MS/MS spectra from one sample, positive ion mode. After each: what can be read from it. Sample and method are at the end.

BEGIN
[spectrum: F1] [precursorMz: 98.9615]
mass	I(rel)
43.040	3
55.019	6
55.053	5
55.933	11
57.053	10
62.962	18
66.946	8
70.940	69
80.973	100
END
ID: Likely inorganic or metal-containing ion.

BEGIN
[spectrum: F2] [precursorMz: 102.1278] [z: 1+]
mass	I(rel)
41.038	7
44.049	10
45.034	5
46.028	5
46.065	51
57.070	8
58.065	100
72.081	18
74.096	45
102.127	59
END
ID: [M+H]+ of C6H15N, probably Triethylamine, CCN(CC)CC. Likely class: Organonitrogen compounds.
Ranked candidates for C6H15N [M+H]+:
- 0.80 Triethylamine, CCN(CC)CC
- 0.20 not listed
Assigned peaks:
- 102.127: precursor
- 74.096: C4H12N+ (loss of C2H4)
- 72.081: C4H10N+ (loss of C2H6)
- 58.065: C3H8N+ (loss of C3H8)
- 57.070: C4H9+ (loss of C2H7N)
- 46.065: C2H8N+ (loss of C4H8)
- 44.049: C2H6N+ (loss of C4H10)
- 41.038: C3H5+ (loss of C3H11N)

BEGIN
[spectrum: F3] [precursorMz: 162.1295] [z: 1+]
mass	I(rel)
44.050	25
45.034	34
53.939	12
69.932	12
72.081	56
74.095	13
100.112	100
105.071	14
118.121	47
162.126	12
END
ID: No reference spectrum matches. No formula scored well. Fragments with one fitting formula: 100.112 C6H14N+, 44.050 C2H6N+.

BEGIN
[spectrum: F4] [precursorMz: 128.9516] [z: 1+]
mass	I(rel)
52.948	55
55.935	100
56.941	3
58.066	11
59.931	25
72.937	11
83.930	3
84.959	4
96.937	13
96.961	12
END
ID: Likely inorganic or metal-containing ion.

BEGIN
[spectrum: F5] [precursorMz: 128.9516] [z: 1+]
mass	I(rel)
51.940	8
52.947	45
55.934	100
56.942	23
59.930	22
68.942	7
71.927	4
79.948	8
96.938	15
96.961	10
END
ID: Likely inorganic or metal-containing ion.

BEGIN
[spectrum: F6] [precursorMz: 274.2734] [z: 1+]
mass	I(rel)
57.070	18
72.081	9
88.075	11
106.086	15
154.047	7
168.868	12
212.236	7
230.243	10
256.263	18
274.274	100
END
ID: Tentatively Lauryldiethanolamine, CCCCCCCCCCCCN(CCO)CCO or a related isomer (C16H35NO2, [M+H]+).
Ranked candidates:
- 0.34 Lauryldiethanolamine, CCCCCCCCCCCCN(CCO)CCO as [M+H]+
- 0.06 Palmitic acid, CCCCCCCCCCCCCCCC(=O)O as [M+NH4]+
- 0.60 not listed
Assigned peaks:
- 274.274: precursor
- 256.263: C16H34NO+ (loss of H2O)
- 106.086: C4H12NO2+
- 88.075: C4H10NO+
- 72.081: C4H10N+
- 57.070: C4H9+

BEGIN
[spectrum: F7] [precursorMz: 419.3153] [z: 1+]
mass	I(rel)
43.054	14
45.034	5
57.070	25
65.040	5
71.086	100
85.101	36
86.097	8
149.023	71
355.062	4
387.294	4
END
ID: Ion formula probably C26H43O4+. This spectrum alone may not be enough to confirm it.
Assigned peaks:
- 149.023: C8H5O3+
- 85.101: C6H13+
- 57.070: C4H9+
- 45.034: C2H5O+
- 43.054: C3H7+

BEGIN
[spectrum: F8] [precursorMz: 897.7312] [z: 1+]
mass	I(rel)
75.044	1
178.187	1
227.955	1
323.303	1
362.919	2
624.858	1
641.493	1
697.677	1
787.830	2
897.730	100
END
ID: Composition C55H102KO6+; not identified further. Another ion of the same compound would help confirm this.

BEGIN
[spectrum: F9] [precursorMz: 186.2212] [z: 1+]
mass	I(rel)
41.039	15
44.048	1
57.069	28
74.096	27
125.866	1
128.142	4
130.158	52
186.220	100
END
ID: Composition C12H28N+; not identified further.
Assigned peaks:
- 186.220: precursor
- 74.096: C4H12N+
- 57.069: C4H9+
- 41.039: C3H5+

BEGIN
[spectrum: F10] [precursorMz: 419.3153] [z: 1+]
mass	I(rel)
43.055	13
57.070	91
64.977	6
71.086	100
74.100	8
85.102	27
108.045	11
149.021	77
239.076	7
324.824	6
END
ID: Ion formula probably C26H43O4+. This spectrum alone may not be enough to confirm it.
Assigned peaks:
- 85.102: C6H13+
- 71.086: C5H11+
- 57.070: C4H9+
- 43.055: C3H7+

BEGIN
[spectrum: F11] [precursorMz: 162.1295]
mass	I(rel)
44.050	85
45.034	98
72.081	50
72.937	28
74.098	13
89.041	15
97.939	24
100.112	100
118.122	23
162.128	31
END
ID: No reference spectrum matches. No formula scored well. Fragments with one fitting formula: 100.112 C6H14N+, 72.081 C4H10N+, 44.050 C2H6N+.

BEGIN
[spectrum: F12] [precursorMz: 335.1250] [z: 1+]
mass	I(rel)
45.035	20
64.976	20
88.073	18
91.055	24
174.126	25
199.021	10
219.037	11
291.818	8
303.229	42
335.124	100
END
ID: Ion formula probably C19H20NaO4+.

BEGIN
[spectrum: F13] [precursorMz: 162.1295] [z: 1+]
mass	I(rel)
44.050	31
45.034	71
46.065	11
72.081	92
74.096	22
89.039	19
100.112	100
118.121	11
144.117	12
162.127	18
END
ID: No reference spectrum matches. No formula scored well. Fragments with one fitting formula: 100.112 C6H14N+, 74.096 C4H12N+, 72.081 C4H10N+, 46.065 C2H8N+, 44.050 C2H6N+.

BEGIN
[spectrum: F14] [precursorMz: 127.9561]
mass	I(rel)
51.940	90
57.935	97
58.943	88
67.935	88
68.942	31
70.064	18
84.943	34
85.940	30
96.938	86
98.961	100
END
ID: Likely inorganic or metal-containing ion.

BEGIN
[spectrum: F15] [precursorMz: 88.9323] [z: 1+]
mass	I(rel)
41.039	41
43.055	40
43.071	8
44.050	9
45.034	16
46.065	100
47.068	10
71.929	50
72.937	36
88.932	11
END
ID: Likely iron adduct ion: FeHO2+.

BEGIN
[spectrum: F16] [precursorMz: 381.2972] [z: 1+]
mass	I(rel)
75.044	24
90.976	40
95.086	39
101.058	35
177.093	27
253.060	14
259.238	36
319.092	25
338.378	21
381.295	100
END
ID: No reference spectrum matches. No formula scored well. Fragments with one fitting formula: 75.044 C3H7O2+.

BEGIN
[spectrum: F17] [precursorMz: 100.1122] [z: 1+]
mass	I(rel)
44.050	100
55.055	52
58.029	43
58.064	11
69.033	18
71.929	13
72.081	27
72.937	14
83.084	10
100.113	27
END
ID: Ion formula probably C6H14N+. This spectrum alone may not be enough to confirm it.
Ranked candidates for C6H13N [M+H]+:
- 0.09 CC1CCCCN1
- 0.05 Cyclohexylamine, NC1CCCCC1
- 0.86 not listed
Assigned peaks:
- 100.113: precursor
- 72.081: C4H10N+ (loss of C2H4)
- 58.064: C3H8N+ (loss of C3H6)
- 55.055: C4H7+ (loss of C2H7N)
- 44.050: C2H6N+ (loss of C4H8)

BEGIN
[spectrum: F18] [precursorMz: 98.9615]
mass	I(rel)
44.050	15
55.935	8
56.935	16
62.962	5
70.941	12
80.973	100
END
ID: Likely inorganic or metal-containing ion.

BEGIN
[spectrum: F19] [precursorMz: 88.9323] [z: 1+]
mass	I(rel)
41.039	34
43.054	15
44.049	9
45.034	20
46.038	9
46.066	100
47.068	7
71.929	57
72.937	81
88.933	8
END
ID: Likely iron adduct ion: FeHO2+.

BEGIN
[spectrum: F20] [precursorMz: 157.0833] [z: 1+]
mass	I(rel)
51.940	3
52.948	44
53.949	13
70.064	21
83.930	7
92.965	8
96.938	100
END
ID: Likely inorganic or metal-containing ion.

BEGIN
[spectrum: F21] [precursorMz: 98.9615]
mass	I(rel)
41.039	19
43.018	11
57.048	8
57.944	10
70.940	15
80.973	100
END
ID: Likely inorganic or metal-containing ion.

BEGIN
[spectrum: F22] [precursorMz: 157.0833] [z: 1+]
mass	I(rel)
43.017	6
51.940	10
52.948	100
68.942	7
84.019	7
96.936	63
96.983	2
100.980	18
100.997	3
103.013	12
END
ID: Likely inorganic or metal-containing ion.

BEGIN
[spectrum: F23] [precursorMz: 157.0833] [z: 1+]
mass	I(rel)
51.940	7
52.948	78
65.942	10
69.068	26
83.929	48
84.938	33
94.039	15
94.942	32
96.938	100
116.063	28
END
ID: Likely inorganic or metal-containing ion.

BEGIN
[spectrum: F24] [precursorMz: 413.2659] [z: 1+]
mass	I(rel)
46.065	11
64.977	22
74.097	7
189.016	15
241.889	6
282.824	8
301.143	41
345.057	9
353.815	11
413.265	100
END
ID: Ion formula probably C24H38NaO4+.

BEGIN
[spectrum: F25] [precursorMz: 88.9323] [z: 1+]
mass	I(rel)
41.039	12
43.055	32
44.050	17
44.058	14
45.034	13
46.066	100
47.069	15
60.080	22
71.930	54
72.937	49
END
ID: Likely iron adduct ion: FeHO2+.

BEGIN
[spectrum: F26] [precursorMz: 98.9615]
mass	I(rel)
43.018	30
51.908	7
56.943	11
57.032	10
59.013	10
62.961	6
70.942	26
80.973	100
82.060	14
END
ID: Likely inorganic or metal-containing ion.

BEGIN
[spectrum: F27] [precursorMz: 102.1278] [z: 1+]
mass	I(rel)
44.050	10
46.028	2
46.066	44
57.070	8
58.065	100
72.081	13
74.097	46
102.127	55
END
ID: [M+H]+ of C6H15N, probably Triethylamine, CCN(CC)CC.
Ranked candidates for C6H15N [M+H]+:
- 0.80 Triethylamine, CCN(CC)CC
- 0.20 not listed
Assigned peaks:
- 102.127: precursor
- 74.097: C4H12N+ (loss of C2H4)
- 72.081: C4H10N+ (loss of C2H6)
- 58.065: C3H8N+ (loss of C3H8)
- 57.070: C4H9+ (loss of C2H7N)
- 46.066: C2H8N+ (loss of C4H8)
- 44.050: C2H6N+ (loss of C4H10)

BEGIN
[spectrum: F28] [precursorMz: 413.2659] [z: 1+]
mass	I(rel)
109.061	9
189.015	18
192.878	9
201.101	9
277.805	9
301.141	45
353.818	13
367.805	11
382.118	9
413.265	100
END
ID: Tentatively Diisooctyl phthalate, CC(C)CCCCCOC(=O)c1ccccc1C(=O)OCCCCCC(C)C or a related isomer (C24H38O4, [M+Na]+).
Ranked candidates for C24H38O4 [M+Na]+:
- 0.30 Dioctyl Phthalate, CCCCCCCCOC(=O)c1ccccc1C(=O)OCCCCCCCC
- 0.08 Diisooctyl phthalate, CC(C)CCCCCOC(=O)c1ccccc1C(=O)OCCCCCC(C)C
- 0.04 CCCCCCC(C)OC(=O)c1ccccc1C(=O)OC(C)CCCCCC
- 0.58 not listed
Assigned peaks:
- 413.265: precursor
- 301.141: C16H22NaO4+
- 189.015: C8H6NaO4+
- 109.061: C5H10NaO+

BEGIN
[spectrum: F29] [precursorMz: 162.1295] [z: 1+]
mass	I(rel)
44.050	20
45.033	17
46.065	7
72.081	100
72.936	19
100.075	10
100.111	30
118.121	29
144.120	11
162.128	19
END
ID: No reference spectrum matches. No formula scored well. Fragments with one fitting formula: 46.065 C2H8N+.

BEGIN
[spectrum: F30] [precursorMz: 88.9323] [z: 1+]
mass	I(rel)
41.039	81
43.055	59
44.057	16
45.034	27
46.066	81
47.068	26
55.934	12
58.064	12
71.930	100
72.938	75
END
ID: Likely iron adduct ion: FeHO2+.

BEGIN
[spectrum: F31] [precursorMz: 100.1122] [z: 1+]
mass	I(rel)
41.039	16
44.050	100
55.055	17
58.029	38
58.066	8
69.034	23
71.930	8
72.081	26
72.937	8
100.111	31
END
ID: Ion formula probably C6H14N+. This spectrum alone may not be enough to confirm it.
Ranked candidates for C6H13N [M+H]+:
- 0.09 CC1CCCCN1
- 0.05 Cyclohexylamine, NC1CCCCC1
- 0.86 not listed
Assigned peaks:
- 100.111: precursor
- 72.081: C4H10N+ (loss of C2H4)
- 58.066: C3H8N+ (loss of C3H6)
- 55.055: C4H7+ (loss of C2H7N)
- 44.050: C2H6N+ (loss of C4H8)
- 41.039: C3H5+ (loss of C3H9N)

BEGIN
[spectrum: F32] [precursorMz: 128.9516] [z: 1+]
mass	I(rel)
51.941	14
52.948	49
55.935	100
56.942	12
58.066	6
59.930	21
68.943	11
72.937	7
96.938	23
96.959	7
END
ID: Likely inorganic or metal-containing ion.

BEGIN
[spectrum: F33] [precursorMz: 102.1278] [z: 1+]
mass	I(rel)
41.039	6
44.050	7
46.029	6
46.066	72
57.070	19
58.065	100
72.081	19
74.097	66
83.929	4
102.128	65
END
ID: [M+H]+ of C6H15N, probably Triethylamine, CCN(CC)CC.
Ranked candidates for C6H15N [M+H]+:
- 0.80 Triethylamine, CCN(CC)CC
- 0.20 not listed
Assigned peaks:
- 102.128: precursor
- 74.097: C4H12N+ (loss of C2H4)
- 72.081: C4H10N+ (loss of C2H6)
- 58.065: C3H8N+ (loss of C3H8)
- 57.070: C4H9+ (loss of C2H7N)
- 46.066: C2H8N+ (loss of C4H8)
- 44.050: C2H6N+ (loss of C4H10)
- 41.039: C3H5+ (loss of C3H11N)

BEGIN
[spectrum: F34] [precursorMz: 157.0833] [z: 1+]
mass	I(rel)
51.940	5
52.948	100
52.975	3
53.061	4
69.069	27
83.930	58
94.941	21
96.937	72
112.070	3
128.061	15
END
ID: Likely inorganic or metal-containing ion.

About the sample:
Organism: Homo sapiens
MS platform: 6545 Q-TOF LC/MS
Study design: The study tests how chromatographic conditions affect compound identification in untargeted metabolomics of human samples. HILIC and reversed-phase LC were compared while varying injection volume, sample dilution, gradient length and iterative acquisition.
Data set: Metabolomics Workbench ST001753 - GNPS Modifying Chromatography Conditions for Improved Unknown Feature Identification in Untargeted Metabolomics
